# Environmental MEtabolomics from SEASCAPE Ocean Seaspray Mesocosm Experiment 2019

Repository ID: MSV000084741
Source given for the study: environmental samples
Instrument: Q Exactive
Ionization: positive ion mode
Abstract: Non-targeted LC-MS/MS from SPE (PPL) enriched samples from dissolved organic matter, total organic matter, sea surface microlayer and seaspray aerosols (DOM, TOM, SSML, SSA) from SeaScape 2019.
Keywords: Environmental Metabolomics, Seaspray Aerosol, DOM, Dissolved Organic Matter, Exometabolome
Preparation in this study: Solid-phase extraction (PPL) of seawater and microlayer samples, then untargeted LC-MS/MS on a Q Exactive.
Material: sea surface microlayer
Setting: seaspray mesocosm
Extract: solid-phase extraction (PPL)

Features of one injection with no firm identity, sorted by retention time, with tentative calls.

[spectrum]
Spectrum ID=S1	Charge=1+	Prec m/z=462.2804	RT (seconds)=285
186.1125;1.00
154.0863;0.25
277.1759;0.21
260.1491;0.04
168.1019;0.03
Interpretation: Formula candidates: C21H40N3O8+ 0.38. Small ions: 154.0863 C8H12NO2+.

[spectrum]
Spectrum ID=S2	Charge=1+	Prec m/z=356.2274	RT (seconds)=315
117.0543;1.00 "C5H9O3+"
89.0595;0.21 "C4H9O2+"
133.0856;0.18 "C6H13O3+"
161.0795;0.06 "C7H13O4+"
59.0487;0.04 "C3H7O+"
288.2141;0.04
338.1233;0.04
131.0687;0.03
270.2050;0.03
87.0428;0.03
Interpretation: C15H34NO8+; most likely C15H30O8 as [M+NH4]+. No structure assigned. A better scan would help confirm this. (p = 0.89).
Structure candidates for C15H30O8 [M+NH4]+, most likely first: CCOCCOCCOCCOCCOCCOCC(=O)OC: 30%; CCOC(=O)CCOCCOCCOCCOCCOCCO: 4%; something else: 66%

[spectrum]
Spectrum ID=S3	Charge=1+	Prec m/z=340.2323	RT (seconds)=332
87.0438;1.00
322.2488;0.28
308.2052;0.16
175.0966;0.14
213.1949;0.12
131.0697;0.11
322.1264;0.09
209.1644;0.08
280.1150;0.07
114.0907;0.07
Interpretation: Formula candidates: C15H34NO7+ 0.19. Losses from the precursor: CH4O to 308.2052. Small ions: 131.0697 C6H11O3+, 114.0907 C6H12NO+, 87.0438 C4H7O2+.

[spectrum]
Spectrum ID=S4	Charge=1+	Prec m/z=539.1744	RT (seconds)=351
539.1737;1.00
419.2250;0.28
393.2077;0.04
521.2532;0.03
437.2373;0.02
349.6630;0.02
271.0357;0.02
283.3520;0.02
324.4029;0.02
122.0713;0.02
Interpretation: Small ions: 122.0713 C6H8N3+.

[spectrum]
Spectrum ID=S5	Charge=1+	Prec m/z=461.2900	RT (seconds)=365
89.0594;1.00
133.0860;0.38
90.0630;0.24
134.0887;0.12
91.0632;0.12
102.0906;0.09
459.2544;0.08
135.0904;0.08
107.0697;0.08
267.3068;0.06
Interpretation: Formula candidates: C27H41O6+ 0.11. Small ions: 133.0860 C6H13O3+, 107.0697 C4H11O3+, 102.0906 C5H12NO+, 89.0594 C4H9O2+.

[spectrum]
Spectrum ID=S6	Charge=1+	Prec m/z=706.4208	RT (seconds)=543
143.0701;1.00 "C7H11O3+"
89.0595;0.20 "C4H9O2+"
99.0438;0.17 "C5H7O2+"
133.0859;0.13 "C6H13O3+"
87.0432;0.04
639.6637;0.02
123.8517;0.02
561.3335;0.02
195.1164;0.02
255.8579;0.02
Interpretation: C31H64NO16+; most likely C31H60O16 as [M+NH4]+. No structure assigned. (p = 0.77).
Structure candidates for C31H60O16 [M+NH4]+, most likely first: C=CC(=O)OCCOCCOCCOCCOCCOCCOCCOCCOCCOCCOCCOCCOCCOCCO: 15%; CC(=O)CCC(=O)OCCOCCOCCOCCOCCOCCOCCOCCOCCOCCOCCOCCOCCO (in silico): 8%; something else: 77%

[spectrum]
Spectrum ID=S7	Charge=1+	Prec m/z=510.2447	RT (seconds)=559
510.2446;1.00 "precursor"
183.0984;0.27 "C6H11N6O+"
234.1118;0.24 "C13H16NO3+"
139.0724;0.18
492.2352;0.15 "C25H30N7O4+"
165.0879;0.12 "C6H9N6+"
173.0955;0.10 "C12H13O+"
127.0724;0.05
277.1371;0.02
161.0947;0.02
Interpretation: Ion formula probably C25H32N7O5+. (p = 0.58).
Structure candidates for C25H31N7O5 [M+H]+, most likely first: CC(C)(c1ccc(OCC(O)CNc2nc(N)nc(N)n2)cc1)c1ccc(OCC2CNC(=O)O2)cc1 (in silico): 19%; something else: 81%

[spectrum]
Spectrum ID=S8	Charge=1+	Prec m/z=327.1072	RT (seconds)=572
193.0489;1.00 "C10H9O4+"
192.0191;0.56
149.0231;0.41 "C8H5O3+"
237.0745;0.38 "C12H13O5+"
191.0155;0.32
163.0386;0.26 "C9H7O3+"
164.0245;0.25
233.0348;0.22
89.0587;0.20 "C4H9O2+"
163.0196;0.16
Interpretation: C15H19O8+; most likely C15H18O8 as [M+H]+. No structure assigned. A better scan would help confirm this. (p = 0.81)

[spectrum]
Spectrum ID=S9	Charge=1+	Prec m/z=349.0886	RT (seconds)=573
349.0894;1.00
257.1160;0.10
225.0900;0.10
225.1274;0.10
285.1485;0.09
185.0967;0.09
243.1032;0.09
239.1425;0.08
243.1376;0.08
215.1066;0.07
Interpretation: Ion formula probably C15H18NaO8+. A better scan would help confirm this.

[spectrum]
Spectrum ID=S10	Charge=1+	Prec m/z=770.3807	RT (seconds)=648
193.0495;1.00 "C10H9O4+"
149.0231;0.60 "C8H5O3+"
295.0816;0.21
89.0595;0.17 "C4H9O2+"
133.0855;0.10 "C6H13O3+"
251.0559;0.10
237.0745;0.09 "C12H13O5+"
476.7615;0.06
339.1100;0.05
262.0690;0.05
Interpretation: Ion formula probably C34H60NO18+. This ion alone may not settle the call. (p = 0.67)

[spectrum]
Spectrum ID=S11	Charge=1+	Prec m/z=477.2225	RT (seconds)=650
132.0442;1.00 "C8H6NO+"
150.0548;0.34 "C8H8NO2+"
117.0908;0.25 "C6H13O2+"
81.0696;0.25 "C6H9+"
93.0542;0.21 "C3H9O3+"
135.1011;0.19 "C6H15O3+"
99.0801;0.16 "C6H11O+"
75.0438;0.14 "C3H7O2+"
225.1033;0.10
441.2451;0.07
Interpretation: C24H33N2O8+; most likely C24H32N2O8 as [M+H]+. No structure assigned. Class: Benzene and substituted derivatives. (p = 0.72)

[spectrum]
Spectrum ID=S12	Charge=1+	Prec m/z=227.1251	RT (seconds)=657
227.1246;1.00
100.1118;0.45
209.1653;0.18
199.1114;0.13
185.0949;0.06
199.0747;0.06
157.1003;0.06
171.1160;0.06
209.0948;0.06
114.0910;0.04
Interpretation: Unknown.

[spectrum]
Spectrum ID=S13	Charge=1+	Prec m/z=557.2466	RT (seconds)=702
557.2461;1.00 "precursor"
383.1210;0.43 "C18H20N2NaO6+"
215.1251;0.15 "C9H20NaO4+"
365.1101;0.15 "C18H18N2NaO5+"
339.1312;0.09 "C17H20N2NaO4+"
465.1986;0.09 "C24H30N2NaO6+"
439.2184;0.04 "C23H32N2NaO5+"
197.1135;0.03
538.3384;0.01
441.1376;0.01
Interpretation: C27H38N2NaO9+; most likely C27H38N2O9 as [M+Na]+. No structure assigned. This ion alone may not settle the call. (p = 0.71)

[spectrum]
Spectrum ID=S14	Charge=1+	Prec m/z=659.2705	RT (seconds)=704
106.0649;1.00 "C7H8N+"
132.0442;0.18 "C8H6NO+"
225.1023;0.06 "C14H13N2O+"
224.0917;0.04 "C11H14NO4+"
150.0549;0.04 "C8H8NO2+"
507.2782;0.03
93.0543;0.03
75.0438;0.02
237.1019;0.02
269.0927;0.01
Interpretation: C35H39N4O9+; most likely C35H38N4O9 as [M+H]+. No structure assigned. A better scan would help confirm this. (p = 0.84).
Structure candidates for C35H38N4O9 [M+H]+, most likely first: O=C(Nc1ccc(Cc2ccc(NC(=O)OCC(O)CO)cc2)cc1)Nc1ccc(Cc2ccc(NC(=O)OCC(O)CO)cc2)cc1 (in silico): 17%; something else: 83%

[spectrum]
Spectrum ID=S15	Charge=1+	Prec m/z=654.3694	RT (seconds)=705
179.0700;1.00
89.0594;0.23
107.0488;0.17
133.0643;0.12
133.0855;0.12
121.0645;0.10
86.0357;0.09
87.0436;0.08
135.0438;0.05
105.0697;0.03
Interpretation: Small ions: 133.0855 C6H13O3+, 121.0645 C8H9O+, 107.0488 C7H7O+, 89.0594 C4H9O2+, 87.0436 C4H7O2+.
